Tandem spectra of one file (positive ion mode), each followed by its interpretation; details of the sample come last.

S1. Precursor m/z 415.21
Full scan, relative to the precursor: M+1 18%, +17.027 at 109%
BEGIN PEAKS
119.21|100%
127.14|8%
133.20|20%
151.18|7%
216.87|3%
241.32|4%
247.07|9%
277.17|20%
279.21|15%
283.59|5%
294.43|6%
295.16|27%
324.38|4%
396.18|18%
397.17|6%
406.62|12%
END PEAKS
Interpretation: Tentative composition C24H31O6+. This spectrum alone may not be enough to confirm it. tR 2422 s. Collision energy 35.

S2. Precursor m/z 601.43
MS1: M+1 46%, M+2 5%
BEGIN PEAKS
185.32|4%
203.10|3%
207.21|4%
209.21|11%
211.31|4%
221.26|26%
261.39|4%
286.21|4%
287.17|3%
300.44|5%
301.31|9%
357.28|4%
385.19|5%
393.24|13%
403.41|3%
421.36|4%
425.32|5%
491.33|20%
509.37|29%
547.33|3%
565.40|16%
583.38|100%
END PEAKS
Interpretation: Tentative composition C40H57O4+. This spectrum alone may not be enough to confirm it. tR 2725 s. Collision energy 35.

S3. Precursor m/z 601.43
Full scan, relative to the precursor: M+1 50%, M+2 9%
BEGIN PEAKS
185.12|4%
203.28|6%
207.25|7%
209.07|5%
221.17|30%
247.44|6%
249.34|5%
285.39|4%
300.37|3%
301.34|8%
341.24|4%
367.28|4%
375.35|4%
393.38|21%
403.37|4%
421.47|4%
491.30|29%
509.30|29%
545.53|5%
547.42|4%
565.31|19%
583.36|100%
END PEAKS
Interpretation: Tentative composition C40H57O4+. This spectrum alone may not be enough to confirm it. tR 2730 s. Collision energy 35.

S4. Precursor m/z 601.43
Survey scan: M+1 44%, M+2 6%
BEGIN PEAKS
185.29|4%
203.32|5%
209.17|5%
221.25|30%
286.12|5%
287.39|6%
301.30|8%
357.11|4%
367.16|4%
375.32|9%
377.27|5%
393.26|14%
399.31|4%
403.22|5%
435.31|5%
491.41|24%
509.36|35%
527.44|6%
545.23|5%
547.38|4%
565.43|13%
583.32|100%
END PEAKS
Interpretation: Tentative composition C40H57O4+. This spectrum alone may not be enough to confirm it. tR 2720 s. Collision energy 35.

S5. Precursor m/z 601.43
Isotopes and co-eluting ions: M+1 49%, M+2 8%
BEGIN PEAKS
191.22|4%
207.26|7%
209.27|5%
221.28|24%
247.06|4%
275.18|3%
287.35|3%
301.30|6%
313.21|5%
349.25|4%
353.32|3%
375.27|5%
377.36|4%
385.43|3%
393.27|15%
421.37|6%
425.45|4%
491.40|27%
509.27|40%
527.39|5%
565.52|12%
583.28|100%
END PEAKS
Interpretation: Tentative composition C40H57O4+. This spectrum alone may not be enough to confirm it. tR 2712 s. Collision energy 35.

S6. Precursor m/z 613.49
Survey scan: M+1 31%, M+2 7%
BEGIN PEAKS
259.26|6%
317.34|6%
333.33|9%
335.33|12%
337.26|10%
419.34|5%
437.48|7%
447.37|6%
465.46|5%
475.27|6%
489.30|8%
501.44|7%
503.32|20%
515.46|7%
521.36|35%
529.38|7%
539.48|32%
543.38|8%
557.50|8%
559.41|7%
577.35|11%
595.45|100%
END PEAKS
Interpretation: Tentative composition C39H65O5+. This spectrum alone may not be enough to confirm it. tR 2613 s. Collision energy 35.

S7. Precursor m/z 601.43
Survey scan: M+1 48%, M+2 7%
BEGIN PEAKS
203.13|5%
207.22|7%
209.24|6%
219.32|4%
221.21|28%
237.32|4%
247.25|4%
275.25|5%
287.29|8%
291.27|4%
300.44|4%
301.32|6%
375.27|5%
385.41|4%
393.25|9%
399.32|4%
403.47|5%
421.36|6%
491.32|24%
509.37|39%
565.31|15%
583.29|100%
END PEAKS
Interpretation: Tentative composition C40H57O4+. This spectrum alone may not be enough to confirm it. tR 2731 s. Collision energy 35.

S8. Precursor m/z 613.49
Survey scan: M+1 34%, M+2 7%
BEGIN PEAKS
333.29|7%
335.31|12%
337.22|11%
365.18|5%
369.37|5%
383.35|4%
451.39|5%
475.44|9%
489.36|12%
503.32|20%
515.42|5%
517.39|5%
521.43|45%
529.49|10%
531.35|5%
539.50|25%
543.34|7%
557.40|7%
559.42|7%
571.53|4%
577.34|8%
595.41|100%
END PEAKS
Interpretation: Tentative composition C39H65O5+. This spectrum alone may not be enough to confirm it. tR 2623 s. Collision energy 35.

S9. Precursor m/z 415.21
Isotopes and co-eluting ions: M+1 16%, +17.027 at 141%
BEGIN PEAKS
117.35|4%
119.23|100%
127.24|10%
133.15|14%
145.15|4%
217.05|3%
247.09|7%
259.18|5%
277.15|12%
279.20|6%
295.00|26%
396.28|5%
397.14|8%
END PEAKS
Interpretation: Tentative composition C24H31O6+. This spectrum alone may not be enough to confirm it. tR 2419 s. Collision energy 35.

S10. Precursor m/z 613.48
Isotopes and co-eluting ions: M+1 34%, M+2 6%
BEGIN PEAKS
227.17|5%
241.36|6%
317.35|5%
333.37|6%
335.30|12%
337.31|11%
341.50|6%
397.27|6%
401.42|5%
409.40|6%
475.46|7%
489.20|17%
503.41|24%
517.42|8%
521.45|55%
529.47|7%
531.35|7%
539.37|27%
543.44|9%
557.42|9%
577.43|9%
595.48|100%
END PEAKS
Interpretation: Tentative composition C39H65O5+. This spectrum alone may not be enough to confirm it. tR 2619 s. Collision energy 35.

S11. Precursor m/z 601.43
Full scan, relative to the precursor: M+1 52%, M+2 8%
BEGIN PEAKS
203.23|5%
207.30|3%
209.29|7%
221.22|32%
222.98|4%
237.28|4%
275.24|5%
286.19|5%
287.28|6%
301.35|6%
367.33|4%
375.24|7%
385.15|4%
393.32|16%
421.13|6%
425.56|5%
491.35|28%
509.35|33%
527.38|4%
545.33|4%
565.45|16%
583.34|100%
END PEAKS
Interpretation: Tentative composition C40H57O4+. This spectrum alone may not be enough to confirm it. tR 2715 s. Collision energy 35.

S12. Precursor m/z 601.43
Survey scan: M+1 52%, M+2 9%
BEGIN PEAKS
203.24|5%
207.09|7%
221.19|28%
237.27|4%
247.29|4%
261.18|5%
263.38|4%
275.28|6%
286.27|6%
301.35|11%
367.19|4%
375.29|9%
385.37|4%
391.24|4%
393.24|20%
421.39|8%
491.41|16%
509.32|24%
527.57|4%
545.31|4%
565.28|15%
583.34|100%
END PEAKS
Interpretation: Tentative composition C40H57O4+. This spectrum alone may not be enough to confirm it. tR 2718 s. Collision energy 35.

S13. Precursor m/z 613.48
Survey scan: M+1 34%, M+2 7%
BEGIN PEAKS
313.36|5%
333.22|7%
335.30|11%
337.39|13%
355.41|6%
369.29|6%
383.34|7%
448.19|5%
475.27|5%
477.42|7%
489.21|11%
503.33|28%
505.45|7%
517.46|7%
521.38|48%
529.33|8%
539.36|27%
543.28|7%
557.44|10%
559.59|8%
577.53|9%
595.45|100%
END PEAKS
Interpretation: Tentative composition C39H65O5+. This spectrum alone may not be enough to confirm it. tR 2637 s. Collision energy 35.

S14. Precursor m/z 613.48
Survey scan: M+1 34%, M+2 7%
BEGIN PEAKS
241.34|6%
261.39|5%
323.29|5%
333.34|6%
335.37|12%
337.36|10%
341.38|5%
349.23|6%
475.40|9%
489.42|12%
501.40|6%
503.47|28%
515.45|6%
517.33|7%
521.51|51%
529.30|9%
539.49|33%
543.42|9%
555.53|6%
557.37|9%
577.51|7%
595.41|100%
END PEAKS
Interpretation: Tentative composition C39H65O5+. This spectrum alone may not be enough to confirm it. tR 2629 s. Collision energy 35.

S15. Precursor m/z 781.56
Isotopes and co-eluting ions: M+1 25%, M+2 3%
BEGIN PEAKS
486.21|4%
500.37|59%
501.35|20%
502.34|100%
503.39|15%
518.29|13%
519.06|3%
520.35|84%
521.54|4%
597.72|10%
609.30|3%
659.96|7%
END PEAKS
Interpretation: Tentative composition C48H77O8+. This spectrum alone may not be enough to confirm it. (p = 0.67). tR 2662 s. Collision energy 35.

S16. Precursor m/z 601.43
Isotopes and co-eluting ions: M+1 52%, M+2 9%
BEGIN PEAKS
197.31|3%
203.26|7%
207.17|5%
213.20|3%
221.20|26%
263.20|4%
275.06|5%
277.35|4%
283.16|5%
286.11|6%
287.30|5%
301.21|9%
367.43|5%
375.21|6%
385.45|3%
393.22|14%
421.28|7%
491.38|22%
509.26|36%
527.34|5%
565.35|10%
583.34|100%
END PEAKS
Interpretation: Tentative composition C40H57O4+. This spectrum alone may not be enough to confirm it. tR 2713 s. Collision energy 35.

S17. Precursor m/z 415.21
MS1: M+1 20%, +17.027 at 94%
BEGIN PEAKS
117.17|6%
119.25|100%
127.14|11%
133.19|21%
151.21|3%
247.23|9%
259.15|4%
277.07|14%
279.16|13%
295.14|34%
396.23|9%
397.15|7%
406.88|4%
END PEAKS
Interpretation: Tentative composition C24H31O6+. This spectrum alone may not be enough to confirm it. tR 2420 s. Collision energy 35.

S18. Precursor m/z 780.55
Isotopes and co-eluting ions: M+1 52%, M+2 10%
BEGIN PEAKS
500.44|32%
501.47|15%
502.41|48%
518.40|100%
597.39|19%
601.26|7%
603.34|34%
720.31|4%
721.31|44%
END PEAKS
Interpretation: Tentative composition C44H79NO8P+. This spectrum alone may not be enough to confirm it. (p = 0.73). tR 2445 s. Collision energy 35.

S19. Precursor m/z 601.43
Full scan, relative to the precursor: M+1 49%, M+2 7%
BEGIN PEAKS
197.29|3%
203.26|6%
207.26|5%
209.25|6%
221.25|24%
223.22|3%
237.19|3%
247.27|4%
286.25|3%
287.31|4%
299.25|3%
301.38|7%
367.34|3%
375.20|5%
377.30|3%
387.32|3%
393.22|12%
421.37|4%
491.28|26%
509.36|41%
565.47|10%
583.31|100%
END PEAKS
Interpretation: Tentative composition C40H57O4+. This spectrum alone may not be enough to confirm it. tR 2710 s. Collision energy 35.

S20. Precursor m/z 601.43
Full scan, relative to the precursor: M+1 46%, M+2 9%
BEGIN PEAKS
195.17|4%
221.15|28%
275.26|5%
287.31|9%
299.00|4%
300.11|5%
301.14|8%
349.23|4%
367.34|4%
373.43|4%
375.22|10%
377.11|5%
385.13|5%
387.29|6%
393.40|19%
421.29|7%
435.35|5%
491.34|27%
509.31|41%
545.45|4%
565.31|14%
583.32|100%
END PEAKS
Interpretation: Tentative composition C40H57O4+. This spectrum alone may not be enough to confirm it. tR 2723 s. Collision energy 35.

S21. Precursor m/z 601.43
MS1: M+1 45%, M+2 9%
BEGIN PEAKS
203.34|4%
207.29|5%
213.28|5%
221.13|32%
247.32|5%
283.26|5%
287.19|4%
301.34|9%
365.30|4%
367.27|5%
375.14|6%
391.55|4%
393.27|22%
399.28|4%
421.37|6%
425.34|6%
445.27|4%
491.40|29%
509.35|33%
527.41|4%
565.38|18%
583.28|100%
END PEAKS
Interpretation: Tentative composition C40H57O4+. This spectrum alone may not be enough to confirm it. tR 2717 s. Collision energy 35.

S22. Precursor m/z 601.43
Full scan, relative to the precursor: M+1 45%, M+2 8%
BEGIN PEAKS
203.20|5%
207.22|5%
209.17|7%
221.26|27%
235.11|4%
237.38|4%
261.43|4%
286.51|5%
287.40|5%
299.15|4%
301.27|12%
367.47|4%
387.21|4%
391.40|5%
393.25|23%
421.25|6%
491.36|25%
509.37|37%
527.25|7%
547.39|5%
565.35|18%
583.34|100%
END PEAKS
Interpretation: Tentative composition C40H57O4+. This spectrum alone may not be enough to confirm it. tR 2726 s. Collision energy 35.

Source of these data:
Species named by the depositors: Spinacia oleracea
Mass spectrometer: LTQ-FT (Thermo Fisher Scientific)
Sample metadata: tissue: leaf; cultivar: Wasesaradaakari; organism: Spinacia oleracea
Title: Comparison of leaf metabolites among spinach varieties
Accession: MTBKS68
